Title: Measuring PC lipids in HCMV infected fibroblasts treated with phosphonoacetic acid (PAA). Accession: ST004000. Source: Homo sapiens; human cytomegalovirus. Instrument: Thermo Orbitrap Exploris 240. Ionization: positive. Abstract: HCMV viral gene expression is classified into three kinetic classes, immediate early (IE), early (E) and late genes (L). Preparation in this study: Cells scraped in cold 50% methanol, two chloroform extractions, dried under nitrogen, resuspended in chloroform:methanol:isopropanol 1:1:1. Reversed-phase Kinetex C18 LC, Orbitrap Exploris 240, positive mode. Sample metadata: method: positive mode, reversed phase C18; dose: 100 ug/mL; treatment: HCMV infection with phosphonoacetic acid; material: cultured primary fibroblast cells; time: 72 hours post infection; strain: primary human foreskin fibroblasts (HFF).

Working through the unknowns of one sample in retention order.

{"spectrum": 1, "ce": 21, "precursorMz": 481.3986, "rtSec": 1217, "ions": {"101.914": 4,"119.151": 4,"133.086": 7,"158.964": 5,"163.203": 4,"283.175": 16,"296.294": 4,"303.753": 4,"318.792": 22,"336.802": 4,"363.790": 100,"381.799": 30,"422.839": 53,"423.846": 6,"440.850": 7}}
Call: Ion formula probably C28H53N2O4+. Another ion of the same compound would help confirm this. Some main peaks are unassigned, so the spectrum may be mixed. The spectrum may be mixed.

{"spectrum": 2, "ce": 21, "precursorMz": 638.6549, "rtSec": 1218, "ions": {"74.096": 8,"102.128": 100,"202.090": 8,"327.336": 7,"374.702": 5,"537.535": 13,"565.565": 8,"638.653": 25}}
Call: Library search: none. Formula: undetermined.

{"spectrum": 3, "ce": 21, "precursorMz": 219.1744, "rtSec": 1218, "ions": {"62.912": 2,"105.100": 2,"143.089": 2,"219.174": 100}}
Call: Ion formula probably C15H23O+. This scan alone may not settle the call.

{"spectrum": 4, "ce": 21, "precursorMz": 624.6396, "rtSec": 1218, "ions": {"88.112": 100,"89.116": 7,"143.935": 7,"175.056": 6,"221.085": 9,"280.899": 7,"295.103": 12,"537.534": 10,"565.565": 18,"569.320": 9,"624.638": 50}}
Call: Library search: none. Formula candidates: C39H82N3O2+, score 0.14. Losses from the precursor: C3H9N to 565.565.

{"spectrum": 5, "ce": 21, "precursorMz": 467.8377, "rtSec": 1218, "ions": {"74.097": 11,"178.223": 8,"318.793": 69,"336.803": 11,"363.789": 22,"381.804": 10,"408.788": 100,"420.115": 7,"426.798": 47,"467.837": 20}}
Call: Reads as inorganic or metal-containing ion. (p = 0.80)

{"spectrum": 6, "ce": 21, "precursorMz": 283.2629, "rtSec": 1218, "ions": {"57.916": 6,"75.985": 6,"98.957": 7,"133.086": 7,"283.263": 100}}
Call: Ion formula probably C18H35O2+.

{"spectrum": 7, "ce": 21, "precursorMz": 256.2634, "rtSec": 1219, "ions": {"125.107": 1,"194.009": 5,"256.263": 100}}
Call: Ion formula C16H34NO+; adduct and structure open. Possibly formed in the source. The spectrum may be mixed.

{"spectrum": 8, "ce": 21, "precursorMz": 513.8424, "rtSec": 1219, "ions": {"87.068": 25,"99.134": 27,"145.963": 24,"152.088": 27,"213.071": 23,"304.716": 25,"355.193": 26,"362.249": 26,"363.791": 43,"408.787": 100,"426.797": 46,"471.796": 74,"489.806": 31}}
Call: Reads as inorganic or metal-containing ion. (p = 0.65)
